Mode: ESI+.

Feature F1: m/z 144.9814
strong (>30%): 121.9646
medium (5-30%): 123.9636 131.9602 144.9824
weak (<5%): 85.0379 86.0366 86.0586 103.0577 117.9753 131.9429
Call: Likely inorganic or metal-containing ion. (p = 0.80). Retention 9.5 min.

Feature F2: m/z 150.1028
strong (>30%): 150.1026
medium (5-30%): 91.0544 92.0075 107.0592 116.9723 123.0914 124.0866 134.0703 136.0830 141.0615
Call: Likely formula C8H11N3 ([M+H]+, ion C8H12N3+). (p = 0.88). Retention 9.6 min.
Structure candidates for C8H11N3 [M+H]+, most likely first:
0.49 2-benzylguanidine, NC(N)=NCc1ccccc1
0.04 N-[5-[(Z)-prop-1-enyl]-1H-imidazol-4-yl]ethanimine, CC=Cc1[nH]cnc1N=CC
0.04 N-(5,6-dimethylpyrimidin-4-yl)ethanimine, CC=Nc1ncnc(C)c1C
0.43 other
Annotated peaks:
91.0544 C7H7+ (loss of CH5N3)
107.0592 C6H7N2+ (loss of C2H5N)
123.0914 C7H11N2+ (loss of HCN)
124.0866 C6H10N3+ (loss of C2H2)
134.0703 C7H8N3+ (loss of CH4)
150.1026 C8H12N3+ (precursor)

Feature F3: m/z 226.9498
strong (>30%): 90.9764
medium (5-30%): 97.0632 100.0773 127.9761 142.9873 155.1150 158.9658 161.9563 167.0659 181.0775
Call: Reads as salt cluster ion (C3HO4F3Na3+). A better scan would help confirm this. (p = 0.95). Retention 9.8 min.

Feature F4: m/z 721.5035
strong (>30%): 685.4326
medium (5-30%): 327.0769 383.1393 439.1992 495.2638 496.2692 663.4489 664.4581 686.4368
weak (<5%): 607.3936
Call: Best ion formula, uncertain: C44H70N2O4P+. Another ion of the same compound would help confirm this. Much of the strong signal is not assigned to this ion. Retention 9.9 min.

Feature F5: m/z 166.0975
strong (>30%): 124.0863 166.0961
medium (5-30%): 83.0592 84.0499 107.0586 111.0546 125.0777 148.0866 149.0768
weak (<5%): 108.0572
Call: Likely formula C8H11N3O ([M+H]+, ion C8H12N3O+). (p = 0.82). Retention 10.0 min.
Structure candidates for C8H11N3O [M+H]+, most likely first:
0.06 N-(2,4-diaminophenyl)acetamide, CC(=O)Nc1ccc(N)cc1N
0.05 CC(=O)Nc1ccc(C)c(N)n1 (in silico)
0.04 CC(=O)Nc1nc(N)ccc1C (in silico)
0.04 CC(=O)Nc1cc(C)cc(N)n1 (in silico)
0.81 other
Annotated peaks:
83.0592 C4H7N2+ (loss of C4H5NO)
107.0586 C6H7N2+ (loss of C2H5NO)
111.0546 C5H7N2O+ (loss of C3H5N)
124.0863 C6H10N3+ (loss of C2H2O)
148.0866 C8H10N3+ (loss of H2O)
166.0961 C8H12N3O+ (precursor)

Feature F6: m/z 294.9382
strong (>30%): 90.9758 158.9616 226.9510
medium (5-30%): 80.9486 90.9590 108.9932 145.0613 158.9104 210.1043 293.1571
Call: Reads as salt cluster ion (C4O4F6Na3+). (p = 0.97). Retention 10.0 min.

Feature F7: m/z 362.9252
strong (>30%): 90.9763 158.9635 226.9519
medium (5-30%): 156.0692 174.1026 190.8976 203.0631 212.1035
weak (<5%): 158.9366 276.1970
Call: Likely inorganic or metal-containing ion. (p = 0.80). Retention 10.0 min.

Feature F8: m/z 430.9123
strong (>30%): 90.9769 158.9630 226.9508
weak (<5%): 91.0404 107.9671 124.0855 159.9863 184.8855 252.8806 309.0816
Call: Likely inorganic or metal-containing ion. (p = 0.80). Retention 10.0 min.

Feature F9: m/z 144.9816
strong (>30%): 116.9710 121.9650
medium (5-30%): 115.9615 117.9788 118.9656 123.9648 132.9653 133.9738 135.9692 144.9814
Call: Best ion formula, uncertain: C5H2N2NaS+. A better scan would help confirm this. Much of the strong signal is not assigned to this ion. Retention 10.0 min.

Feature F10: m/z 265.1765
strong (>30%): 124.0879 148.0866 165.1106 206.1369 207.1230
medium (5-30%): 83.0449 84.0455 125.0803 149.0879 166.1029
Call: Formula candidates: C11H25N2O5+ 0.19. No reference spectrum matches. Retention 10.0 min.

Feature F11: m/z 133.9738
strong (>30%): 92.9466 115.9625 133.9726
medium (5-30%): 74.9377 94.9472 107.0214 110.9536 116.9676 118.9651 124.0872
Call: Likely inorganic or metal-containing ion. (p = 0.80). Retention 10.0 min.

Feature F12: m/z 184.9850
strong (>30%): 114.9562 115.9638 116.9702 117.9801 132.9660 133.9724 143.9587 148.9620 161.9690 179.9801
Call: Likely inorganic or metal-containing ion. (p = 0.80). Retention 10.1 min.

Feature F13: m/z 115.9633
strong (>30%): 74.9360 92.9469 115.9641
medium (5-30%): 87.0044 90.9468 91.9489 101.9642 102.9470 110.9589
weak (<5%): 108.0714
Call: Likely inorganic or metal-containing ion. (p = 0.80). Retention 10.1 min.

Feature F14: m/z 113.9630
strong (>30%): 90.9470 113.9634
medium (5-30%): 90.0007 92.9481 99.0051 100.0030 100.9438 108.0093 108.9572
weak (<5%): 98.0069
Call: Likely inorganic or metal-containing ion. (p = 0.80). Retention 10.1 min.

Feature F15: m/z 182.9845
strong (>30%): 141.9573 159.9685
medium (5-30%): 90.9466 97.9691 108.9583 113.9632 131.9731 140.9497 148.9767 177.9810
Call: Likely inorganic or metal-containing ion. A better scan would help confirm this. (p = 0.78). Retention 10.1 min.

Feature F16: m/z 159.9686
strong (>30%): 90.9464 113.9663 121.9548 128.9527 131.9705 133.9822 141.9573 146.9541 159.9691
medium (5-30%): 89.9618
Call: Likely inorganic or metal-containing ion. A better scan would help confirm this. (p = 0.78). Retention 10.1 min.

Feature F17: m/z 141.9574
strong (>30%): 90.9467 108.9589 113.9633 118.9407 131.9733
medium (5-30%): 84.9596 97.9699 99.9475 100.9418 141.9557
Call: Likely inorganic or metal-containing ion. (p = 0.80). Retention 10.2 min.

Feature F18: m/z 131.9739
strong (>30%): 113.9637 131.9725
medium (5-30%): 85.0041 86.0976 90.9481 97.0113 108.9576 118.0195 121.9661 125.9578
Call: Likely inorganic or metal-containing ion. (p = 0.80). Retention 10.2 min.

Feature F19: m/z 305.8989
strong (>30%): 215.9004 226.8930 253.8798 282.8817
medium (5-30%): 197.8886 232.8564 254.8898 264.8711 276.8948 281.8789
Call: Likely inorganic or metal-containing ion. A better scan would help confirm this. (p = 0.78). Retention 10.3 min.

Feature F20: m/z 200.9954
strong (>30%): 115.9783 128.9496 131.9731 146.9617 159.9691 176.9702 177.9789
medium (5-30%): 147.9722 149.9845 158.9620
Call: Likely inorganic or metal-containing ion. (p = 0.80). Retention 10.3 min.

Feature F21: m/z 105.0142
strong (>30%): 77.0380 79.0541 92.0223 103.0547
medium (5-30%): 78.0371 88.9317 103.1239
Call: No formula scored well. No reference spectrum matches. Retention 10.3 min.

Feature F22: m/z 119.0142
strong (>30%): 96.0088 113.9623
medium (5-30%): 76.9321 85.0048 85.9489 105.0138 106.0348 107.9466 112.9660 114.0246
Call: Likely inorganic or metal-containing ion. A better scan would help confirm this. (p = 0.76). Retention 10.3 min.

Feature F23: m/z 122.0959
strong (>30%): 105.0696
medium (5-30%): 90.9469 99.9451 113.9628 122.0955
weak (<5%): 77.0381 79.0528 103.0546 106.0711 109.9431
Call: Ion formula C8H12N+; adduct and structure open. A better scan would help confirm this. (p = 0.98). Retention 10.4 min.
Annotated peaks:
79.0528 C6H7+ (loss of C2H5N)
105.0696 C8H9+ (loss of NH3)
122.0955 C8H12N+ (precursor)

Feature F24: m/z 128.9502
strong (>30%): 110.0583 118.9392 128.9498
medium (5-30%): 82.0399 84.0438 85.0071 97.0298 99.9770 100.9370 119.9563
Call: Best ion formula, uncertain: C2H3Cl2O2+. A better scan would help confirm this. Much of the strong signal is not assigned to this ion. Retention 10.4 min.

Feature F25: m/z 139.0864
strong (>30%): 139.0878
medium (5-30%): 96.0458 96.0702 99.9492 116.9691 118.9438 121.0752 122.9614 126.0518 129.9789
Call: Best ion formula, uncertain: C7H11N2O+. Retention 10.4 min.

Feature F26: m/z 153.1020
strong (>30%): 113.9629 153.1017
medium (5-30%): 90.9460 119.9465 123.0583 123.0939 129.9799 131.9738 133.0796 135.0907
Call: Ion formula C8H13N2O+; adduct and structure open. A better scan would help confirm this. Retention 10.6 min.

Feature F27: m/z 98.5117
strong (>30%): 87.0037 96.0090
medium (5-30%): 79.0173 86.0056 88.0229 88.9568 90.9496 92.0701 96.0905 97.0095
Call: No formula scored well. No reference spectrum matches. Retention 10.6 min.

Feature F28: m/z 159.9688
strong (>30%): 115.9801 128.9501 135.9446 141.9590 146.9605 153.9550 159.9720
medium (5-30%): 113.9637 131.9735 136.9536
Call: Likely inorganic or metal-containing ion. A better scan would help confirm this. (p = 0.78). Retention 10.7 min.

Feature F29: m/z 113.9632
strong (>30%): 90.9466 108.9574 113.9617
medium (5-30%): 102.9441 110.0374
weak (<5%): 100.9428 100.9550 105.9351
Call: Likely inorganic or metal-containing ion. (p = 0.80). Retention 10.7 min.

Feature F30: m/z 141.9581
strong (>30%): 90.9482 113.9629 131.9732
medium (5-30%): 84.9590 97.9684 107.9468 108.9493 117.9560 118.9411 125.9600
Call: Likely inorganic or metal-containing ion. (p = 0.80). Retention 10.8 min.

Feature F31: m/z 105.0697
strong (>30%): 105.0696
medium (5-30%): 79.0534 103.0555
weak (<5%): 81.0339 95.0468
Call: Ion formula C8H9+; adduct and structure open. Retention 10.9 min.

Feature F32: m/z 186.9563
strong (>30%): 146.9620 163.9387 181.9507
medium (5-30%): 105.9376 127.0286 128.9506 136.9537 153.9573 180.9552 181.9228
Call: Best ion formula, uncertain: C4H5Cl2O4+. A better scan would help confirm this. Much of the strong signal is not assigned to this ion. Retention 10.9 min.

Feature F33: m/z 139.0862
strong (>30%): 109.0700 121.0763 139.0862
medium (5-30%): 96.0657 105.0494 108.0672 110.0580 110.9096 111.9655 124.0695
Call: Ion formula C7H11N2O+; adduct and structure open. A better scan would help confirm this. Retention 11.0 min.

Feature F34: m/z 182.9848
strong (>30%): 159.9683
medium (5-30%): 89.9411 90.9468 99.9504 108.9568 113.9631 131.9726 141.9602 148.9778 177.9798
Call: Likely inorganic or metal-containing ion. (p = 0.80). Retention 11.0 min.

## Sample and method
Species named by the depositors: Escherichia coli
Acquired on: maXis 4G
Study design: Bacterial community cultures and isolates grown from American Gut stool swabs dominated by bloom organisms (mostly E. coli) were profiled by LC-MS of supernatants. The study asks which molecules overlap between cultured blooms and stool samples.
Material: culture supernatant
Extract: solid-phase extraction, methanol eluate
Medium: tryptic soy broth
Title: AMG Bloom Attack
Keywords: bacteria, cultures, bloom
